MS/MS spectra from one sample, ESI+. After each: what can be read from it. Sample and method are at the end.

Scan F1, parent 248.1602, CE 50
84.0807=1.00 <C5H10N+>
74.0599=0.29 <C3H8NO+>
130.0863=0.21 <C6H12NO2+>
129.1022=0.19 <C6H13N2O+>
114.0549=0.15 <C5H8NO2+>
147.1127=0.14 <C6H15N2O2+>
56.0494=0.11 <C3H6N+>
156.0653=0.10 <C7H10NO3+ (C3H12N2O lost)>
160.0602=0.09 <C6H10NO4+ (C4H12N2 lost)>
110.0597=0.09 <C6H8NO+>
70.0651=0.08 <C4H8N+>
104.0464=0.04
71.0672=0.04
92.0290=0.04
Call: [M+H]+ of C10H21N3O4; probably Thr-Lys, CC(O)C(N)C(=O)NC(CCCCN)C(=O)O or a near isomer. Class: Carboxylic acids and derivatives. Eluted at 14.4 min.
Structure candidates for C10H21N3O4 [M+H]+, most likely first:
0.72 Thr-Lys, CC(O)C(N)C(=O)NC(CCCCN)C(=O)O
0.28 none of these

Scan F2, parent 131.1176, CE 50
85.0839=1.00
86.0963=0.91 <C5H12N+ (CH3NO lost)>
114.0913=0.41 <C6H12NO+ (NH3 lost)>
69.0697=0.36 <C5H9+ (CH6N2O lost)>
58.0285=0.27 <C2H4NO+ (C4H11N lost)>
46.0287=0.24 <CH4NO+ (C5H11N lost)>
131.1177=0.24 <C6H15N2O+ precursor>
84.0807=0.24 <C5H10N+ (CH5NO lost)>
72.0809=0.17 <C4H10N+ (C2H5NO lost)>
103.0543=0.16
85.0475=0.09
60.0560=0.09
41.0385=0.07 <C3H5+ (C3H10N2O lost)>
71.0683=0.07
91.8663=0.06
55.0542=0.06 <C4H7+ (C2H8N2O lost)>
Call: Ion C6H15N2O+, likely [M+H]+ of C6H14N2O; structure open. Class: Carboxylic acids and derivatives. Eluted at 14.4 min.
Structure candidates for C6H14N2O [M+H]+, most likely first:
0.45 N-(5-aminopentyl)formamide, NCCCCCNC=O
0.55 none of these

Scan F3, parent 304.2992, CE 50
70.0650=1.00 <C4H8N+>
91.0541=0.53 <C7H7+>
60.0555=0.18
58.0651=0.17 <C3H8N+>
304.3000=0.16 <C21H38N+ precursor>
212.2371=0.13 <C14H30N+ (C7H8 lost)>
175.1189=0.12
112.0866=0.10
287.1330=0.08
116.0706=0.07
84.0808=0.06 <C5H10N+>
84.0445=0.05
115.0864=0.04
158.0926=0.03
102.0552=0.03
182.0818=0.03
140.0816=0.03
98.0599=0.03
Call: Tentatively Benzododecinium, CCCCCCCCCCCC[N+](C)(C)Cc1ccccc1 or a related isomer (C21H38N, [M]+). The spectrum may be mixed. Eluted at 14.5 min.
Structure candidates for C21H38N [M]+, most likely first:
0.66 Benzododecinium, CCCCCCCCCCCC[N+](C)(C)Cc1ccccc1
0.34 none of these

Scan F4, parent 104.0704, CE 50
56.0494=1.00 <C3H6N+ (CH4O2 lost)>
61.0105=0.60
58.0650=0.15 <C3H8N+ (CH2O2 lost)>
87.0440=0.11 <C4H7O2+ (NH3 lost)>
104.0708=0.09 <C4H10NO2+ precursor>
74.0602=0.06 <C3H8NO+ (CH2O lost)>
57.0333=0.06 <C3H5O+ (CH5NO lost)>
69.0334=0.04 <C4H5O+ (H2O + NH3 lost)>
86.0597=0.04
Call: Ion C4H10NO2+, likely [M+H]+ of C4H9NO2; structure open. Eluted at 14.5 min.
Structure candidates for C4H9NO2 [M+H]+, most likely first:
0.11 (3-aminooxetan-3-yl)methanol, NC1(CO)COC1
0.89 none of these

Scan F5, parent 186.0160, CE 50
88.0391=1.00 <C3H6NO2+ (H3PO4 lost)>
70.0288=0.15 <C3H4NO+>
84.0808=0.14
140.1438=0.13
119.1241=0.08
118.9124=0.08
65.0945=0.08
143.9922=0.07
Call: [M+H]+ of C3H8NO6P; best candidate, uncertain: O-phosphoserine, NC(COP(=O)(O)O)C(=O)O. This scan alone may not settle the call. Eluted at 14.5 min.
Structure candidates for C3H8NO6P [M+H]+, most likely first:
0.62 O-phosphoserine, NC(COP(=O)(O)O)C(=O)O
0.38 none of these

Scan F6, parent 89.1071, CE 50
72.0807=1.00 <C4H10N+ (NH3 lost)>
44.0495=0.06 <C2H6N+ (C2H7N lost)>
67.0926=0.03
Call: Ion C4H13N2+, likely [M+H]+ of C4H12N2; structure open. Class: Organonitrogen compounds. Eluted at 14.5 min.
Structure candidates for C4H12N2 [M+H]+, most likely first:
0.30 Putrescine, NCCCCN
0.05 N-Ethylethylenediamine, CCNCCN
0.05 1,1-Dimethylethylenediamine, CN(C)CCN
0.60 none of these

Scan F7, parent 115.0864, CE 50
70.0650=1.00 <C4H8N+ (CH3NO lost)>
115.0862=0.10 <C5H11N2O+ precursor>
97.0758=0.03
Call: Ion formula C5H11N2O+; adduct and structure open. Class: Carboxylic acids and derivatives. Eluted at 14.5 min.
Structure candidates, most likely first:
0.30 Ornithine, NCCCC(N)C(=O)O as [M+H-H2O]+
0.07 prolinamide, NC(=O)C1CCCN1 as [M+H]+
0.04 3-aminopiperidin-2-one, NC1CCCNC1=O as [M+H]+
0.59 none of these

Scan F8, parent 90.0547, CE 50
44.0494=1.00 <C2H6N+ (CH2O2 lost)>
90.0548=0.05 <C3H8NO2+ precursor>
Call: [M+H]+ of C3H7NO2; best candidate, uncertain: Alanine, CC(N)C(=O)O. Class: Carboxylic acids and derivatives. Eluted at 14.5 min.
Structure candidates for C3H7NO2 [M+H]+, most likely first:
0.65 Alanine, CC(N)C(=O)O
0.06 Sarcosine, CNCC(=O)O
0.29 none of these

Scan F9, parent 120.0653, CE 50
103.0540=1.00
74.0599=0.68 <C3H8NO+ (CH2O2 lost)>
56.0494=0.68 <C3H6N+ (CH2O2 + H2O lost)>
93.0697=0.20
102.0548=0.12 <C4H8NO2+ (H2O lost)>
91.0540=0.10
77.0385=0.06
57.0333=0.06 <C3H5O+ (CH5NO2 lost)>
84.0440=0.04
42.0337=0.03
105.0446=0.02
118.0653=0.02
95.0491=0.02
Call: Ion formula C4H10NO3+; adduct and structure open. Class: Carboxylic acids and derivatives. Eluted at 14.5 min.

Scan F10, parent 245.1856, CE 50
86.0963=1.00 <C5H12N+>
70.0650=0.18 <C4H8N+>
69.0698=0.08 <C5H9+>
120.0812=0.05 <C8H10N+>
84.0807=0.05 <C5H10N+>
98.0599=0.04 <C5H8NO+>
181.0977=0.04
100.0754=0.04
212.2084=0.03
125.0711=0.03
132.1011=0.03
112.1117=0.03
90.9854=0.02
157.8629=0.02
50.0394=0.02
Call: Tentatively H-Leu-Ile-OH, CCC(C)C(NC(=O)C(N)CC(C)C)C(=O)O or a related isomer (C12H24N2O3, [M+H]+). Class: Carboxylic acids and derivatives. Eluted at 14.5 min.

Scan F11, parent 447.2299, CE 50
70.0650=1.00 <C4H8N+>
84.0808=0.48 <C5H10N+>
173.9752=0.44
61.9772=0.42
235.9872=0.40
429.2136=0.39
Call: Ion C16H31N8O7+, likely [M+H]+ of C16H30N8O7; structure open. This scan alone may not settle the call. Eluted at 14.5 min.

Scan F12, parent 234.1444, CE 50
84.0806=1.00 <C5H10N+>
60.0443=0.31 <C2H6NO+>
130.0861=0.28 <C6H12NO2+>
129.1021=0.27 <C6H13N2O+>
147.1124=0.15 <C6H15N2O2+ (C3H5NO2 lost)>
234.1449=0.04 <C9H20N3O4+ precursor>
101.1073=0.03
56.0494=0.03
Call: [M+H]+ of C9H19N3O4; probably Seryl-lysine, NCCCCC(NC(=O)C(N)CO)C(=O)O or a near isomer. Eluted at 14.5 min.
Structure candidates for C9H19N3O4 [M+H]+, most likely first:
0.78 Seryl-lysine, NCCCCC(NC(=O)C(N)CO)C(=O)O
0.22 none of these

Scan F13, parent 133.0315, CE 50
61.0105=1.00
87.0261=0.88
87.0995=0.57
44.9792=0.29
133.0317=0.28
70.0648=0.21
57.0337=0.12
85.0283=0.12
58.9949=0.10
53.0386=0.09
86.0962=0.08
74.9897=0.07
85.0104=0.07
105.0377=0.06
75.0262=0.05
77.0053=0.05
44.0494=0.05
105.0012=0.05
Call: Mass differences fit CH2O2 to 87.0261. Fragments with one fitting formula: 85.0283 C4H5O2+, 57.0337 C3H5O+, 53.0386 C4H5+. The spectrum may be mixed. Eluted at 14.5 min.

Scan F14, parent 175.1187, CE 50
70.0649=1.00 <C4H8N+>
84.0806=0.40 <C5H10N+ (CH5N3O2 lost)>
60.0557=0.33
112.0756=0.30
72.0806=0.21 <C4H10N+>
116.0706=0.16 <C5H10NO2+ (*CCCC(N)C(=O)O)>
175.1188=0.11 <C6H15N4O2+ precursor>
56.0351=0.06
59.0349=0.06
Call: Likely Arginine, NC(N)=NCCCC(N)C(=O)O (C6H14N4O2, [M+H]+). Class: Carboxylic acids and derivatives. The spectrum may be mixed. Eluted at 14.5 min.
Structure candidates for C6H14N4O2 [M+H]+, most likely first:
0.79 Arginine, NC(N)=NCCCC(N)C(=O)O
0.21 none of these

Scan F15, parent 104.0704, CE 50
56.0494=1.00 <C3H6N+ (CH4O2 lost)>
61.0106=0.55
58.0650=0.15 <C3H8N+ (CH2O2 lost)>
104.0707=0.11 <C4H10NO2+ precursor>
87.0441=0.10 <C4H7O2+ (NH3 lost)>
57.0335=0.07 <C3H5O+ (CH5NO lost)>
74.0599=0.05 <C3H8NO+ (CH2O lost)>
86.0600=0.04
45.0334=0.03
80.9249=0.03
Call: Ion C4H10NO2+, likely [M+H]+ of C4H9NO2; structure open. Eluted at 14.5 min.
Structure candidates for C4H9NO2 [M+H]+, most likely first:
0.11 (3-aminooxetan-3-yl)methanol, NC1(CO)COC1
0.89 none of these

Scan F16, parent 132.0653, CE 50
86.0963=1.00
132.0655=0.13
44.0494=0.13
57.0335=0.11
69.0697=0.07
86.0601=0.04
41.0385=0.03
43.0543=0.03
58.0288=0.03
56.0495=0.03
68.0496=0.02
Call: Ion formula C5H10NO3+; adduct and structure open. Some main peaks are unassigned, so the spectrum may be mixed. The spectrum may be mixed. Eluted at 14.5 min.

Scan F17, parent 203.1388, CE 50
86.0963=1.00 <C5H12N+>
132.1026=0.19 <C6H14NO2+ (C3H5NO lost)>
81.0443=0.16 <C4H5N2+>
114.0251=0.15
Call: Ion C9H19N2O3+, likely [M+H]+ of C9H18N2O3; structure open. Class: Carboxylic acids and derivatives. Eluted at 14.5 min.
Structure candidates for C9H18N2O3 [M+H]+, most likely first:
0.30 Ala-Ile, CCC(C)C(NC(=O)C(C)N)C(=O)O
0.10 Ala-Leu, CC(C)CC(NC(=O)C(C)N)C(=O)O
0.60 none of these

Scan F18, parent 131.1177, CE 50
85.0839=1.00
86.0963=0.81 <C5H12N+ (CH3NO lost)>
69.0698=0.43 <C5H9+ (CH6N2O lost)>
84.0808=0.26 <C5H10N+ (CH5NO lost)>
114.0913=0.22 <C6H12NO+ (NH3 lost)>
72.0808=0.18 <C4H10N+ (C2H5NO lost)>
103.0544=0.18
46.0288=0.17 <CH4NO+ (C5H11N lost)>
58.0287=0.17 <C2H4NO+ (C4H11N lost)>
131.1181=0.15 <C6H15N2O+ precursor>
41.0385=0.10 <C3H5+ (C3H10N2O lost)>
60.0556=0.07
42.0562=0.06
46.9879=0.06
Call: Ion C6H15N2O+, likely [M+H]+ of C6H14N2O; structure open. Class: Carboxylic acids and derivatives. Eluted at 14.5 min.
Structure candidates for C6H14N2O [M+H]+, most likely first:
0.45 N-(5-aminopentyl)formamide, NCCCCCNC=O
0.55 none of these

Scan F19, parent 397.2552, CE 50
156.0766=1.00 <C6H10N3O2+>
110.0711=0.84 <C5H8N3+>
84.0806=0.67 <C5H10N+>
129.1021=0.22 <C6H13N2O+>
269.1609=0.09 <C12H21N4O3+>
86.0964=0.07 <C5H12N+>
95.0603=0.06 <C5H7N2+>
197.1647=0.05 <C11H21N2O+>
152.1432=0.04
397.2550=0.04 <C18H33N6O4+ precursor>
83.0601=0.02
251.1504=0.02
101.1072=0.02
Call: Tentatively CC(C)CC(NC(=O)C(Cc1cnc[nH]1)NC(=O)C(N)CCCCN)C(=O)O or a related isomer (C18H32N6O4, [M+H]+). Class: Polypeptides. Eluted at 14.5 min.

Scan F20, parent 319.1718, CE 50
70.0651=1.00 <C4H8N+>
175.1192=0.69 <C6H15N4O2+>
84.0807=0.68 <C5H10N+>
158.0922=0.46 <C6H12N3O2+>
94.9640=0.36
266.1284=0.36
69.9124=0.32
Call: Ion C11H23N6O5+, likely [M+H]+ of C11H22N6O5; structure open. Class: Polypeptides. This scan alone may not settle the call. Eluted at 14.6 min.
Structure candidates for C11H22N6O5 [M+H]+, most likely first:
0.32 Gly-Ser-Arg, NCC(=O)NC(CO)C(=O)NC(CCCN=C(N)N)C(=O)O
0.68 none of these

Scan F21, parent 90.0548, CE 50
44.0494=1.00 <C2H6N+ (CH2O2 lost)>
90.0549=0.05 <C3H8NO2+ precursor>
73.0841=0.02
Call: [M+H]+ of C3H7NO2; best candidate, uncertain: Alanine, CC(N)C(=O)O. Class: Carboxylic acids and derivatives. Eluted at 14.6 min.
Structure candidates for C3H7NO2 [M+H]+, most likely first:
0.65 Alanine, CC(N)C(=O)O
0.06 Sarcosine, CNCC(=O)O
0.29 none of these

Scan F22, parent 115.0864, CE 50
70.0650=1.00 <C4H8N+ (CH3NO lost)>
115.0864=0.13 <C5H11N2O+ precursor>
97.0758=0.04
Call: Ion formula C5H11N2O+; adduct and structure open. Class: Carboxylic acids and derivatives. Eluted at 14.6 min.
Structure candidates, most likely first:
0.30 Ornithine, NCCCC(N)C(=O)O as [M+H-H2O]+
0.07 prolinamide, NC(=O)C1CCCN1 as [M+H]+
0.04 3-aminopiperidin-2-one, NC1CCCNC1=O as [M+H]+
0.59 none of these

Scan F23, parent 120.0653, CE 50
103.0541=1.00
74.0599=0.65 <C3H8NO+ (CH2O2 lost)>
56.0494=0.62 <C3H6N+ (CH2O2 + H2O lost)>
93.0697=0.17
102.0547=0.13 <C4H8NO2+ (H2O lost)>
91.0542=0.10
77.0384=0.07
57.0334=0.06 <C3H5O+ (CH5NO2 lost)>
95.0493=0.03
105.0448=0.03
42.0338=0.03
84.0444=0.03
Call: Ion formula C4H10NO3+; adduct and structure open. Class: Carboxylic acids and derivatives. Eluted at 14.6 min.

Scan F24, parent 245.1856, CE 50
86.0963=1.00 <C5H12N+>
70.0650=0.22 <C4H8N+>
69.0699=0.08 <C5H9+>
100.0758=0.07 <C5H10NO+>
84.0807=0.05 <C5H10N+>
112.1120=0.04
120.0809=0.04
181.0980=0.03
175.1429=0.03
Call: Tentatively H-Leu-Ile-OH, CCC(C)C(NC(=O)C(N)CC(C)C)C(=O)O or a related isomer (C12H24N2O3, [M+H]+). Class: Carboxylic acids and derivatives. Eluted at 14.6 min.

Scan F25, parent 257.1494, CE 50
98.0963=1.00 <C6H12N+>
98.0599=0.51 <C5H8NO+>
70.0650=0.30 <C4H8N+>
84.0807=0.27 <C5H10N+>
223.1449=0.13
139.0862=0.10 <C7H11N2O+>
126.0551=0.10 <C6H8NO2+>
110.0714=0.05
112.0751=0.04 <C6H10NO+>
190.9128=0.04
129.1031=0.04
Call: Ion C12H21N2O4+, likely [M+H]+ of C12H20N2O4; structure open. Class: Carboxylic acids and derivatives. The spectrum may be mixed. Eluted at 14.6 min.
Structure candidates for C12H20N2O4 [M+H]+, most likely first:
0.10 CCC(C)C(NC(=O)CN1CCCC1=O)C(=O)O
0.06 CC(C)CC(NC(=O)C1CCCN1C=O)C(=O)O (in silico)
0.05 CCC(C)C(NC(=O)C1CCCN1C=O)C(=O)O (in silico)
0.03 CC(C)CC(NC(=O)CN1CCCC1=O)C(=O)O
0.76 none of these

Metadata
Source: Escherichia coli
Mass spectrometer: Thermo Orbitrap Exploris 240
Sample metadata: strain: clinical isolate; dose: 4x MIC; material: culture supernatant; time: 2 h
Project: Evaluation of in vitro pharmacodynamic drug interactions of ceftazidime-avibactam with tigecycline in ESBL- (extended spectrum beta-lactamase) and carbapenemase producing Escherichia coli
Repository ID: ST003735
